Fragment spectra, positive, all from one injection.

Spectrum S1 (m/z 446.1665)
peak_list = [(411.1694,42),(411.1217,100),(393.1555,68),(393.1177,75,"C19H21O9+"),(383.1320,47),(375.1461,51),(375.1018,32),(365.1611,45),(365.1229,87,"C18H21O8+"),(351.1068,39),(347.1500,55),(347.1123,61,"C18H19O7+"),(337.1283,35,"C17H21O7+"),(329.1038,34),(319.1182,44,"C17H19O6+"),(305.1022,34,"C16H17O6+"),(301.1077,36,"C17H17O5+"),(273.1130,31,"C16H17O4+")]
Annotation: Ion C19H28NO11+, likely [M+NH4]+ of C19H24O11; structure open. Retention time: 243 s.

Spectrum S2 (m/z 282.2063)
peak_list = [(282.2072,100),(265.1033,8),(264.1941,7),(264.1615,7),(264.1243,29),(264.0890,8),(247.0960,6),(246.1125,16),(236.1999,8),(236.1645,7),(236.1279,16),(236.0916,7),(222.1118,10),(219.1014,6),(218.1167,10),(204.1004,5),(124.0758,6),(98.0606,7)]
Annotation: Composition C16H28NO3+; not identified further. This scan alone may not settle the call. Retention time: 236 s.

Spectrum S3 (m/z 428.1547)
peak_list = [(428.1508,21,"C19H26NO10+ (precursor)"),(411.1246,54),(393.1572,42),(393.1184,100,"C19H21O9+"),(375.1458,42),(375.1075,60,"C19H19O8+"),(365.1224,53),(357.1345,26),(347.1502,30),(347.1129,71,"C18H19O7+"),(329.1394,29),(329.1022,40,"C18H17O6+"),(319.1185,35,"C17H19O6+"),(301.1077,38,"C17H17O5+"),(285.1129,24,"C17H17O4+"),(283.0972,20,"C17H15O4+"),(257.1181,22,"C16H17O3+"),(255.1018,21,"C16H15O3+")]
Annotation: Ion C19H26NO10+, likely [M+NH4]+ of C19H22O10; structure open. Retention time: 213 s.

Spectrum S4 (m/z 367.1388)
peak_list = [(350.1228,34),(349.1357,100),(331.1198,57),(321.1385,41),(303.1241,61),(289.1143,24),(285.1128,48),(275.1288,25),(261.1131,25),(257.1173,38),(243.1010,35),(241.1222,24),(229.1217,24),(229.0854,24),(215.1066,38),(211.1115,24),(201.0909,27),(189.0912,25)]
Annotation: Precursor loses CH2O2 + H2O to 303.1241. Retention time: 218 s.

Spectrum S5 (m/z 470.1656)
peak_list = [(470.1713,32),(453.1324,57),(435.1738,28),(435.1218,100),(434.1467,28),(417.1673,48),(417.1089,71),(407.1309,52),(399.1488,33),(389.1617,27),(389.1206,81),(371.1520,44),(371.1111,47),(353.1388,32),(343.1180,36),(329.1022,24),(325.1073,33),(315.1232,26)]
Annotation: Ion formula probably C21H28NO11+. Retention time: 228 s.

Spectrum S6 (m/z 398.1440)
peak_list = [(398.1433,29,"C18H24NO9+ (precursor)"),(381.1566,56),(381.1190,75,"C18H21O9+"),(380.1320,52),(363.1445,100),(363.1070,89,"C18H19O8+"),(362.1229,32,"C18H20NO7+"),(345.1340,71),(345.0970,43,"C18H17O7+"),(335.1496,34),(335.1129,57,"C17H19O7+"),(317.1387,58),(317.1021,65,"C17H17O6+"),(299.1281,49),(299.0917,29,"C17H15O5+"),(289.1077,34,"C16H17O5+"),(271.1329,31,"C17H19O3+"),(271.0968,36,"C16H15O4+")]
Annotation: Composition C18H24NO9+; not identified further. Retention time: 222 s.

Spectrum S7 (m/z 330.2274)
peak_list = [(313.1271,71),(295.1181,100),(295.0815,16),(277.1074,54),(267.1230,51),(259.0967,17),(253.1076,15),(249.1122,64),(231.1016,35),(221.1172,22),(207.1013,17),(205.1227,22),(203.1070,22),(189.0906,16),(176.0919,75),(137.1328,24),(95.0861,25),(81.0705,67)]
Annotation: Ion C17H32NO5+, likely [M+H]+ of C17H31NO5; structure open. Some main peaks are unassigned, so the spectrum may be mixed. Retention time: 245 s.

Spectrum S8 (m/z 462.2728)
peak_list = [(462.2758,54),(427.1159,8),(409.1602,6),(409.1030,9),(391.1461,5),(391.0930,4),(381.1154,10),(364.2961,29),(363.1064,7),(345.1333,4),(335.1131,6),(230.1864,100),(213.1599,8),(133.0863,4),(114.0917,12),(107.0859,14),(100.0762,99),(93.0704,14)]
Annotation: Precursor loses H3PO4 to 364.2961. Fragments with one fitting formula: 114.0917 C6H12NO+, 107.0859 C8H11+, 100.0762 C5H10NO+, 93.0704 C7H9+. Retention time: 215 s.

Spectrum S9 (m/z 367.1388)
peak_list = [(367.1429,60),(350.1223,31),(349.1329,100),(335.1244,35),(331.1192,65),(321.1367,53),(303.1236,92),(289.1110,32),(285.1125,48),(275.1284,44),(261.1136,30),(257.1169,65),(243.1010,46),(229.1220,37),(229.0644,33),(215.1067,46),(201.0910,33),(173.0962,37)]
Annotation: Precursor loses 2 H2O to 331.1192, CH2O2 + H2O to 303.1236. Retention time: 240 s.

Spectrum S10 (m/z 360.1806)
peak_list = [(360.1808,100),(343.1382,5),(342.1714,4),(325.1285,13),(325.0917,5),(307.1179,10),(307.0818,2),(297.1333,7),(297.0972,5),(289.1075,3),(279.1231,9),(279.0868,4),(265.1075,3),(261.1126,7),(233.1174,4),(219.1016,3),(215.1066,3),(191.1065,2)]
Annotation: Precursor loses H2O to 342.1714. Retention time: 238 s.

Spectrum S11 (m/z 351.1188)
peak_list = [(351.1190,100,"C16H19N2O7+ (precursor)"),(333.1416,11),(333.1053,7),(323.1241,11,"C15H19N2O6+"),(315.1263,6),(305.1125,14),(291.0975,9,"C14H15N2O5+"),(290.1025,8,"C15H16NO5+"),(289.1184,5,"C15H17N2O4+"),(287.1308,6),(287.1014,14,"C12H17NO7+•"),(277.1188,16,"C14H17N2O4+"),(259.1092,20,"C14H15N2O3+"),(245.0922,6,"C13H13N2O3+"),(244.0965,5,"C14H14NO3+"),(241.0975,15,"C14H13N2O2+"),(240.0869,6,"C11H14NO5+"),(199.1120,4,"C14H15O+")]
Annotation: [M+H]+ of C16H18N2O7; best candidate, uncertain: O=C(O)CCC(NC(Cc1c[nH]c2ccc(O)cc12)C(=O)O)C(=O)O. Retention time: 228 s.
Structure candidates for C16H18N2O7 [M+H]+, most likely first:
- O=C(O)CCC(NC(Cc1c[nH]c2ccc(O)cc12)C(=O)O)C(=O)O 0.57
- none of these 0.43

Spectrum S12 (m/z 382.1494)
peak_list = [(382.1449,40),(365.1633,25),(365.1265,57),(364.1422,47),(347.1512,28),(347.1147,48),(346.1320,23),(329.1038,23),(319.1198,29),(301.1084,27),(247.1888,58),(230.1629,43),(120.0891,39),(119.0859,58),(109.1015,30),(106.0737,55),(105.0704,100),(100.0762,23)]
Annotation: Composition C18H24NO8+; not identified further. Retention time: 227 s.

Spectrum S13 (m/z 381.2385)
peak_list = [(381.2393,100,"C20H33N2O5+ (precursor)"),(363.1562,3),(246.1853,22,"C16H24NO+"),(229.1588,19,"C16H21O+"),(211.1481,8),(201.1639,8,"C15H21+"),(196.1249,2),(187.1482,3,"C14H19+"),(183.1170,3,"C14H15+"),(169.1012,6,"C13H13+"),(157.1014,2),(145.1013,7),(131.0857,4,"C10H11+"),(119.0858,29,"C9H11+"),(118.0502,5,"C4H8NO3+"),(109.1016,14,"C8H13+"),(105.0703,48,"C8H9+"),(95.0861,9,"C7H11+")]
Annotation: Ion formula probably C20H33N2O5+. Another ion of the same compound would help confirm this. Retention time: 226 s.

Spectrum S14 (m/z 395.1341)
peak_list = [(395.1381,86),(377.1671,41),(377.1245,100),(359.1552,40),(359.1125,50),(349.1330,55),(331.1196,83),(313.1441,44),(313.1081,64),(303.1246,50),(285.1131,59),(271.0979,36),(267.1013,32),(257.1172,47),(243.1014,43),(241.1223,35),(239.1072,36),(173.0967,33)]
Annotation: Precursor loses H2O to 377.1245, 2 H2O to 359.1125, CH2O2 + H2O to 331.1196. Retention time: 230 s.

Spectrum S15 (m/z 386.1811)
peak_list = [(369.1558,29,"C18H25O8+"),(369.1179,59),(351.1443,69,"C18H23O7+"),(351.1069,100),(333.1335,60,"C18H21O6+"),(333.0966,52),(323.1492,22,"C17H23O6+"),(323.1126,63,"C16H19O7+"),(315.1228,38,"C18H19O5+"),(305.1383,47,"C17H21O5+"),(305.1019,71,"C16H17O6+"),(287.1278,45,"C17H19O4+"),(287.0916,36,"C16H15O5+"),(277.1072,34,"C15H17O5+"),(259.1333,22,"C16H19O3+"),(259.0962,29,"C15H15O4+"),(231.1012,22),(215.1070,21)]
Annotation: Ion C18H28NO8+, likely [M+NH4]+ of C18H24O8; structure open. Retention time: 220 s.

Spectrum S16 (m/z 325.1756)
peak_list = [(325.1759,100,"C16H25N2O5+ (precursor)"),(310.1523,19,"C15H22N2O5+•"),(308.1136,3),(307.1252,6),(295.1292,2,"C14H19N2O5+"),(289.1094,3),(279.1296,3),(266.1625,26,"C14H22N2O3+•"),(261.1134,4,"C15H17O4+"),(251.1392,32,"C13H19N2O3+"),(243.1014,3,"C15H15O3+"),(234.1127,2,"C13H16NO3+"),(215.1051,3),(201.0903,2),(197.0930,2,"C9H13N2O3+"),(173.0964,3,"C12H13O+"),(138.0914,2,"C8H12NO+"),(124.0758,2,"C7H10NO+")]
Annotation: Ion formula probably C16H25N2O5+. Retention time: 213 s.

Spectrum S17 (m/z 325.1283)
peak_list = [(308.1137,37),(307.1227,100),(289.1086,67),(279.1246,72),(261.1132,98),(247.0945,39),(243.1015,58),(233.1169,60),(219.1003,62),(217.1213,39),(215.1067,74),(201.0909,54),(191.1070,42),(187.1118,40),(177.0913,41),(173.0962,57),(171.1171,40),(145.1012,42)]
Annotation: Precursor loses 2 H2O to 289.1086, CH2O2 + H2O to 261.1132. Retention time: 239 s.

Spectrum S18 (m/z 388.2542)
peak_list = [(371.2277,20,"C16H35O9+"),(371.1386,6),(353.1276,15),(353.0889,4),(335.1530,4),(335.1165,12),(325.1321,7),(317.1054,5),(307.1211,11),(289.1102,8),(279.1259,3),(261.1149,6),(247.0960,4),(243.1012,4),(177.1122,15,"C8H17O4+"),(133.0861,65),(89.0603,100,"C4H9O2+"),(87.0446,4,"C4H7O2+")]
Annotation: Likely Octaethylene glycol, OCCOCCOCCOCCOCCOCCOCCOCCO (C16H34O9, [M+NH4]+). Retention time: 214 s.
Structure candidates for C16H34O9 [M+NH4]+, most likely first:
- Octaethylene glycol, OCCOCCOCCOCCOCCOCCOCCOCCO 0.85
- none of these 0.15

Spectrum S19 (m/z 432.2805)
peak_list = [(415.2532,15,"C18H39O10+"),(397.1512,10),(397.1125,12),(379.1396,13),(379.1023,8),(369.1143,9),(361.1293,10),(351.1445,10),(351.1078,13),(333.1343,10),(333.0974,8),(315.1234,6),(305.1026,8),(287.0922,5),(177.1123,18,"C8H17O4+"),(133.0861,72),(89.0603,100,"C4H9O2+"),(87.0447,7,"C4H7O2+")]
Annotation: Likely Nonaethylene glycol, OCCOCCOCCOCCOCCOCCOCCOCCOCCO or a close isomer (C18H38O10, [M+NH4]+). Retention time: 222 s.
Structure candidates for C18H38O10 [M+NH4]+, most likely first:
- Nonaethylene glycol, OCCOCCOCCOCCOCCOCCOCCOCCOCCO 0.47
- none of these 0.53

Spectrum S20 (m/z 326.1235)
peak_list = [(326.1207,34,"C15H20NO7+ (precursor)"),(309.1366,68),(308.1505,43),(308.1140,92,"C15H18NO6+"),(291.1239,53),(291.0871,24,"C15H15O6+"),(290.1042,29),(280.1159,34),(273.1128,24),(266.1024,100,"C13H16NO5+"),(263.1264,27),(262.1091,45),(250.1302,29),(248.0918,72,"C13H14NO4+"),(245.1172,28),(208.1186,30),(206.0806,25,"C11H12NO3+"),(162.0908,23,"C10H12NO+")]
Annotation: Tentatively O=C(O)CCCC(NC(Cc1ccc(O)cc1)C(=O)O)C(=O)O or a related isomer (C15H19NO7, [M+H]+). Retention time: 234 s.
Structure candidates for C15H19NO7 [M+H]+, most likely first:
- O=C(O)CCCC(NC(Cc1ccc(O)cc1)C(=O)O)C(=O)O 0.28
- CC(=O)OC(C)C(NC(Cc1ccc(O)cc1)C(=O)O)C(=O)O 0.18
- none of these 0.54

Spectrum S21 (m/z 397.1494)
peak_list = [(397.1513,81,"C19H25O9+ (precursor)"),(380.1344,62),(379.1418,100),(361.1297,87,"C19H21O7+"),(351.1467,57),(343.1176,44,"C19H19O6+"),(333.1343,93,"C18H21O6+"),(319.1193,45),(315.1227,93,"C18H19O5+"),(287.1279,76,"C17H19O4+"),(273.1124,62,"C16H17O4+"),(269.1173,63,"C17H17O3+"),(255.1019,42,"C16H15O3+"),(241.1228,48,"C16H17O2+"),(227.1071,67,"C15H15O2+"),(199.1125,43,"C14H15O+"),(173.0964,41,"C12H13O+"),(100.0761,72)]
Annotation: Ion C19H25O9+, likely [M+H]+ of C19H24O9; structure open. Retention time: 241 s.

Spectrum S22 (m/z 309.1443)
peak_list = [(309.1447,100,"C15H21N2O5+ (precursor)"),(292.1175,23),(291.1331,47),(291.0942,11),(267.1342,31,"C13H19N2O4+"),(264.1230,15,"C14H18NO4+"),(263.1406,25),(246.1127,18,"C14H16NO3+"),(245.1194,15),(217.1206,10),(217.0854,12,"C13H13O3+"),(203.1053,11),(175.1115,12,"C12H15O+"),(173.0962,12,"C12H13O+"),(161.0959,11,"C11H13O+"),(157.1014,11),(150.0777,29),(124.0759,16,"C7H10NO+")]
Annotation: Composition C15H21N2O5+; not identified further. This scan alone may not settle the call. Retention time: 218 s.

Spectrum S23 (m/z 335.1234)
peak_list = [(335.1189,23),(317.1464,19),(317.1126,42),(299.1018,26),(289.1476,10),(289.1113,12),(271.1346,14),(271.1003,9),(243.1368,9),(243.0987,8,"C10H15N2O5+"),(229.1212,10),(215.1064,9,"C14H15O2+"),(194.0448,12,"C9H8NO4+"),(157.1010,8),(142.0864,100,"C7H12NO2+"),(125.0600,74,"C7H9O2+"),(97.0653,21,"C6H9O+"),(79.0548,8,"C6H7+")]
Annotation: Ion formula probably C16H19N2O6+. This scan alone may not settle the call. Retention time: 246 s.

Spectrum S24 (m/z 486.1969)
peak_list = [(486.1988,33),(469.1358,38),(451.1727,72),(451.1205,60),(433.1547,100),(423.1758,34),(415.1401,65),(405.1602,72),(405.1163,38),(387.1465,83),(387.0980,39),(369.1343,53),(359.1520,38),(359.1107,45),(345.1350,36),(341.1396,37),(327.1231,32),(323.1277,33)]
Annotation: Ion C22H32NO11+, likely [M+NH4]+ of C22H28O11; structure open. Retention time: 241 s.

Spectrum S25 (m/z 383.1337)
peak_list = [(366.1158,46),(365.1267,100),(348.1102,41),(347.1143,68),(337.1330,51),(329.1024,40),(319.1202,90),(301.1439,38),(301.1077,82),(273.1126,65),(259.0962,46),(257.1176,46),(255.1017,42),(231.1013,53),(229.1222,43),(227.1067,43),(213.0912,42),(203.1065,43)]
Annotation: Precursor loses 2 H2O to 347.1143, 3 H2O to 329.1024. Retention time: 215 s.

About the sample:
Source given for the study: environmental samples
MS platform: Q Exactive
Preparation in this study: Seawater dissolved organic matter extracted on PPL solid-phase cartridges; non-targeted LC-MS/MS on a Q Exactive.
This injection: setting: California Current Ecosystem, summer 2019; extract: PPL solid-phase extraction; material: seawater dissolved organic matter, PPL extract
Data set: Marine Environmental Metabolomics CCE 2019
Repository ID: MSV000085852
